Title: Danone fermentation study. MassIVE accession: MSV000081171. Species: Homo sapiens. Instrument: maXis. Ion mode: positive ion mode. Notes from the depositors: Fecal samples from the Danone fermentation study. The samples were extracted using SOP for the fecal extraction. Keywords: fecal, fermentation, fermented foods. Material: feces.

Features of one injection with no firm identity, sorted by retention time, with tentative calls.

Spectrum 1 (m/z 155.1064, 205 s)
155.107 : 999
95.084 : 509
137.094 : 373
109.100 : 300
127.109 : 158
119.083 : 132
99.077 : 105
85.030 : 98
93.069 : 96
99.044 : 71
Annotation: Ion C9H15O2+, likely [M+H]+ of C9H14O2; structure open. This scan alone may not settle the call.
Chance of each structure for C9H14O2 [M+H]+: 5-pent-1-enyloxolan-2-one, CCCC=CC1CCC(=O)O1 13% | 5-(3-methylbut-1-enyl)oxolan-2-one, CC(C)C=CC1CCC(=O)O1 4% | something else 83%
Annotated peaks: 93.069 = C7H9+ | 95.084 = C7H11+ | 99.044 = C5H7O2+ | 109.100 = C8H13+ | 155.107 = C9H15O2+ (precursor)

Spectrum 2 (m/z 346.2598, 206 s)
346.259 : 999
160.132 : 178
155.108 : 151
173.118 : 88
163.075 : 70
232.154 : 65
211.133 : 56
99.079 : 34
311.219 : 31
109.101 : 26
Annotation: Ion formula probably C18H36NO5+. This scan alone may not settle the call.
Annotated peaks: 99.079 = C6H11O+ | 109.101 = C8H13+ | 160.132 = C8H18NO2+ | 163.075 = C10H11O2+ | 232.154 = C11H22NO4+ | 346.259 = C18H36NO5+ (precursor)

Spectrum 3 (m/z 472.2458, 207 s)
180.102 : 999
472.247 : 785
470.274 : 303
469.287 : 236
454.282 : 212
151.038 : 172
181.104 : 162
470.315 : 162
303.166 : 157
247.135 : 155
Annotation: No formula scored well. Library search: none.

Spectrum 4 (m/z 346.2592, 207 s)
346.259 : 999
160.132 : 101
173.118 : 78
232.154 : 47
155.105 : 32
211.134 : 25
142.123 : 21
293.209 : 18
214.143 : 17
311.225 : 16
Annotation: Ion formula probably C18H36NO5+. This scan alone may not settle the call.
Annotated peaks: 155.105 = C9H15O2+ | 160.132 = C8H18NO2+ | 214.143 = C11H20NO3+ | 232.154 = C11H22NO4+ | 293.209 = C18H29O3+ | 346.259 = C18H36NO5+ (precursor)

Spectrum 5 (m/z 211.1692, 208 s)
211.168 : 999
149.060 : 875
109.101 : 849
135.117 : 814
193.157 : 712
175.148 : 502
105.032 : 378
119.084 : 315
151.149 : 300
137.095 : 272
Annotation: Ion C13H23O2+, likely [M+H]+ of C13H22O2; structure open.
Annotated peaks: 109.101 = C8H13+ | 135.117 = C10H15+ | 137.095 = C9H13O+ | 175.148 = C13H19+ | 193.157 = C13H21O+ | 211.168 = C13H23O2+ (precursor)

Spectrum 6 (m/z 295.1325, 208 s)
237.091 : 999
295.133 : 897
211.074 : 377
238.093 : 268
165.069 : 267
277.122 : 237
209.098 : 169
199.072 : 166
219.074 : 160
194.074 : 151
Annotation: Ion formula probably C19H19O3+.

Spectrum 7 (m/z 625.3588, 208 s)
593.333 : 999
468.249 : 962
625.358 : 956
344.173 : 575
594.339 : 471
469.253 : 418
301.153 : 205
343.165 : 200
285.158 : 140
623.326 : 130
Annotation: Ion C34H49N4O7+, likely [M+H]+ of C34H48N4O7; structure open. This scan alone may not settle the call.
Annotated peaks: 285.158 = C17H21N2O2+ | 301.153 = C17H21N2O3+ | 343.165 = C19H23N2O4+ | 344.173 = C19H24N2O4+• | 593.333 = C33H45N4O6+ | 625.358 = C34H49N4O7+ (precursor)

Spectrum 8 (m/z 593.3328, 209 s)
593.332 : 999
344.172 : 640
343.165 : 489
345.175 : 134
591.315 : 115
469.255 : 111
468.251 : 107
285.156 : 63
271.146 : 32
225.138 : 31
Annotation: Ion C33H45N4O6+, likely [M+H]+ of C33H44N4O6; structure open.
Chance of each structure for C33H44N4O6 [M+H]+: CCC1=C(C)C(=O)NC1CC1=NC(=Cc2[nH]c(CC3NC(=O)C(CC)C3C)c(C)c2CCC(=O)O)C(CCC(=O)O)=C1C (in silico) 12% | CCC=C(C)C(Cc1[nH]c(C=C2N=C(CC3NC(=O)C(C)=C3CC)C(C)=C2CCC(=O)O)c(CCC(=O)O)c1C)NC=O 4% | something else 84%
Annotated peaks: 225.138 = C15H17N2+ | 343.165 = C19H23N2O4+ | 344.172 = C19H24N2O4+• | 468.251 = C31H34NO3+ | 593.332 = C33H45N4O6+ (precursor)

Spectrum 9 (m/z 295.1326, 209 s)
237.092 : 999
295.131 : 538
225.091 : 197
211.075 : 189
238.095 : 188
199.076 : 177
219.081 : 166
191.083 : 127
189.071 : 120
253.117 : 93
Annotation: Ion formula C19H19O3+; adduct and structure open. This scan alone may not settle the call.

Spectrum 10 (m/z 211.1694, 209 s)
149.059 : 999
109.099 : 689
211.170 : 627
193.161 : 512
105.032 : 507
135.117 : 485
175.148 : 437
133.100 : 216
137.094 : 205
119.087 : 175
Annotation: Losses from the precursor: 2 H2O to 175.148. Fragments with one fitting formula: 135.117 C10H15+. No formula scored well. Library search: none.

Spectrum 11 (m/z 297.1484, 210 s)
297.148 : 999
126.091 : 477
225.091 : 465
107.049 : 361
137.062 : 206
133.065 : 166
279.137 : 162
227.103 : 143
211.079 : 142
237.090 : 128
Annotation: Ion formula probably C19H21O3+.

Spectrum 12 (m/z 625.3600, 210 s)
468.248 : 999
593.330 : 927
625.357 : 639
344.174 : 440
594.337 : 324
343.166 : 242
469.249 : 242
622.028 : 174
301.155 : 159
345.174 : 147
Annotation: Ion C34H49N4O7+, likely [M+H]+ of C34H48N4O7; structure open. This scan alone may not settle the call.
Annotated peaks: 343.166 = C22H21N3O+• | 344.174 = C22H22N3O+ | 468.248 = C26H34N3O5+ | 593.330 = C33H45N4O6+ | 594.337 = C33H46N4O6+• | 625.357 = C34H49N4O7+ (precursor)

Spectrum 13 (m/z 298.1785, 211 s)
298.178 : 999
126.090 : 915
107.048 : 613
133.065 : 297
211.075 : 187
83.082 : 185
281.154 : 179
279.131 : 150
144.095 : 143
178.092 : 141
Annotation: Ion formula probably C17H25NNaO2+. This scan alone may not settle the call.

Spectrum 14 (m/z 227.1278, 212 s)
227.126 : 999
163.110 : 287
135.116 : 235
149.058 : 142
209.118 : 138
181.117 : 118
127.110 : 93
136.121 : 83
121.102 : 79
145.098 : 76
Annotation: Ion formula C12H19O4+; adduct and structure open.

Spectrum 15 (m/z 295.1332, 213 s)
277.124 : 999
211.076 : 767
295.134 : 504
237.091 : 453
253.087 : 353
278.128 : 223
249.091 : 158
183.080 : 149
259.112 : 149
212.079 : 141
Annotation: Losses from the precursor: 2 H2O to 259.112, C2H6O to 249.091. No formula scored well. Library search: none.

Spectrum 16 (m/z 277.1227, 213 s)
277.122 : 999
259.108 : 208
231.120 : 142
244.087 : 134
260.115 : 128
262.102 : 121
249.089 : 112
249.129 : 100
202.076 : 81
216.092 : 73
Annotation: Ion formula probably C19H17O2+.

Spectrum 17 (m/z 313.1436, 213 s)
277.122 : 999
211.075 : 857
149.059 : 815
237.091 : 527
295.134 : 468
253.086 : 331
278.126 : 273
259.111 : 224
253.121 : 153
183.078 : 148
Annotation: Ion C19H21O4+, likely [M+H]+ of C19H20O4; structure open.
Annotated peaks: 149.059 = C9H9O2+ | 211.075 = C14H11O2+ | 237.091 = C16H13O2+ | 253.121 = C17H17O2+ | 259.111 = C19H15O+ | 277.122 = C19H17O2+

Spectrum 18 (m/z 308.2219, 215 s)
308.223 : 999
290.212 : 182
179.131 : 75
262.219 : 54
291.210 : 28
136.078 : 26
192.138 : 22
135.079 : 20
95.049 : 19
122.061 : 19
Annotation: Ion C18H30NO3+, likely [M+H]+ of C18H29NO3; structure open.

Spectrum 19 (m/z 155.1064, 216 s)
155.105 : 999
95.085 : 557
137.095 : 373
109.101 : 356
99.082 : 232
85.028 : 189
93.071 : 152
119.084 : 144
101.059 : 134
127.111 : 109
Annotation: Ion C9H15O2+, likely [M+H]+ of C9H14O2; structure open. This scan alone may not settle the call.
Chance of each structure for C9H14O2 [M+H]+: 5-pent-1-enyloxolan-2-one, CCCC=CC1CCC(=O)O1 14% | 5-(3-methylbut-1-enyl)oxolan-2-one, CC(C)C=CC1CCC(=O)O1 3% | something else 83%
Annotated peaks: 85.028 = C4H5O2+ | 95.085 = C7H11+ | 101.059 = C5H9O2+ | 109.101 = C8H13+ | 127.111 = C8H15O+ | 137.095 = C9H13O+ | 155.105 = C9H15O2+ (precursor)

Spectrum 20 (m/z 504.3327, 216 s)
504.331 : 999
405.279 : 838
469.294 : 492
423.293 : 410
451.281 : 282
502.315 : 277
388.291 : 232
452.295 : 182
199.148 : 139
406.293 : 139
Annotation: Ion formula probably C29H46NO6+.

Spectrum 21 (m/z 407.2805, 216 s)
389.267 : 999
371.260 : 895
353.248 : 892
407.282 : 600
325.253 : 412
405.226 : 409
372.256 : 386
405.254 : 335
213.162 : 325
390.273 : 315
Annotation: Losses from the precursor: 3 H2O to 353.248. No formula scored well. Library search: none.

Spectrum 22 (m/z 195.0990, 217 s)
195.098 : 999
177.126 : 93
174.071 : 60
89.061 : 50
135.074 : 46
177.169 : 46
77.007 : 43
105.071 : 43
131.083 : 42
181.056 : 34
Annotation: Ion formula probably C9H16NaO3+. This scan alone may not settle the call.

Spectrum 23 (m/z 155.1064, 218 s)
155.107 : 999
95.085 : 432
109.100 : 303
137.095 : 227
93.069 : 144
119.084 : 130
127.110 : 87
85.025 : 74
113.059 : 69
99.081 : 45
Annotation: Ion C9H15O2+, likely [M+H]+ of C9H14O2; structure open. This scan alone may not settle the call.
Chance of each structure for C9H14O2 [M+H]+: Octahydrocoumarin, trans-(-)-, O=C1CCC2CCCCC2O1 30% | 5-pent-1-enyloxolan-2-one, CCCC=CC1CCC(=O)O1 16% | 5-(3-methylbut-1-enyl)oxolan-2-one, CC(C)C=CC1CCC(=O)O1 4% | 5-(2,2-dimethylcyclopropyl)oxolan-2-one, CC1(C)CC1C1CCC(=O)O1 3% | something else 47%
Annotated peaks: 93.069 = C7H9+ | 95.085 = C7H11+ | 109.100 = C8H13+ | 113.059 = C6H9O2+ | 127.110 = C8H15O+ | 137.095 = C9H13O+ | 155.107 = C9H15O2+ (precursor)

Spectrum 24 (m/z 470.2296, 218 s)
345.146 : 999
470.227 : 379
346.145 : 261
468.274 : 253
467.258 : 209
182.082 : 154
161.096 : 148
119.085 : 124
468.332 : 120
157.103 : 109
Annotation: Fragments with one fitting formula: 119.085 C9H11+. No formula scored well. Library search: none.

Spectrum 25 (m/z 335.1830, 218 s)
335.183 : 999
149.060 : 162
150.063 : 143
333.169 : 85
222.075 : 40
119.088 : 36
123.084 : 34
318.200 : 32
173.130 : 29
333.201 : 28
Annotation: Ion formula probably C17H28NaO5+.

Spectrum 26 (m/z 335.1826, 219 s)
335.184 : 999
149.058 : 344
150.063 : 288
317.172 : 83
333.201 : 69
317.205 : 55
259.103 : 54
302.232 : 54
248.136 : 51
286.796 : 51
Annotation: No formula scored well. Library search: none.

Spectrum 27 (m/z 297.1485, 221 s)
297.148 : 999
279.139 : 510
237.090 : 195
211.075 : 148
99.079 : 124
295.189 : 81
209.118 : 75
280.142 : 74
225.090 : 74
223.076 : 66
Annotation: Ion formula C19H21O3+; adduct and structure open.

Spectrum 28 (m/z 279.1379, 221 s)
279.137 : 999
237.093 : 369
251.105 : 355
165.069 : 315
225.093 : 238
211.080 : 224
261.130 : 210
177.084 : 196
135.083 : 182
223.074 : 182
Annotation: Ion formula probably C19H19O2+.

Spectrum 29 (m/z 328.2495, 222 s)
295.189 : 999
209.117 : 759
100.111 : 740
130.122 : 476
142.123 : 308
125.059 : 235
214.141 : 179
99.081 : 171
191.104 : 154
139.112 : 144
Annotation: Fragments with one fitting formula: 130.122 C7H16NO+, 100.111 C6H14N+. No formula scored well. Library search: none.

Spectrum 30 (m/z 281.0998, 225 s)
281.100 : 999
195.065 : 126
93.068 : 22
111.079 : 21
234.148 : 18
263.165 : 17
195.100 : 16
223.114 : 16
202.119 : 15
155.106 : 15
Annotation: Ion formula probably C12H18NaO6+.
Chance of each structure for C12H18O6 [M+Na]+: CC(=O)C1(C)CC2(O)OC(C)(C(C)=O)OC2(C)O1 33% | something else 67%
Annotated peaks: 111.079 = C7H11O+ | 155.106 = C9H15O2+ | 195.065 = C10H11O4+ | 195.100 = C11H15O3+ | 281.100 = C12H18NaO6+ (precursor)

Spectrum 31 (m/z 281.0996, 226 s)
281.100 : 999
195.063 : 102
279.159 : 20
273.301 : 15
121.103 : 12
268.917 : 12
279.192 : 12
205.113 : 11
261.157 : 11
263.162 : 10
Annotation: Ion formula probably C12H18NaO6+.
Chance of each structure for C12H18O6 [M+Na]+: CC(=O)C1(C)CC2(O)OC(C)(C(C)=O)OC2(C)O1 22% | something else 78%
Annotated peaks: 195.063 = C8H12NaO4+ | 281.100 = C12H18NaO6+ (precursor)

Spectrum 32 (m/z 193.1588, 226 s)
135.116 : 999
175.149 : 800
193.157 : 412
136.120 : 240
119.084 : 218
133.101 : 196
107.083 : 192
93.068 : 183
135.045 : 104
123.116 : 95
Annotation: Ion formula C13H21O+; adduct and structure open. This scan alone may not settle the call.

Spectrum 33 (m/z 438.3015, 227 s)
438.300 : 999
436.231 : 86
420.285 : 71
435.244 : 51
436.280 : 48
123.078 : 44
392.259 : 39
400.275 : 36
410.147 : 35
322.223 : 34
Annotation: Losses from the precursor: C2H6O to 392.259. No formula scored well. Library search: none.

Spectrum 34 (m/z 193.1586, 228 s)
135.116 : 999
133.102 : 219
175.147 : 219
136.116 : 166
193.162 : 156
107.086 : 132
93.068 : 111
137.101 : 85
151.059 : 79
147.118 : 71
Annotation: Ion C13H21O+, likely [M+H]+ of C13H20O; structure open. This scan alone may not settle the call.
Chance of each structure for C13H20O [M+H]+: Ionone, CC(=O)C=CC1C(C)=CCCC1(C)C 9% | 1-(3-methyl-6-prop-1-en-2-ylcyclohex-2-en-1-yl)propan-2-one, C=C(C)C1CCC(C)=CC1CC(C)=O 5% | pseudoionone, CC(=O)C=CC=C(C)CCC=C(C)C 3% | something else 83%
Annotated peaks: 107.086 = C8H11+ | 135.116 = C10H15+ | 175.147 = C13H19+
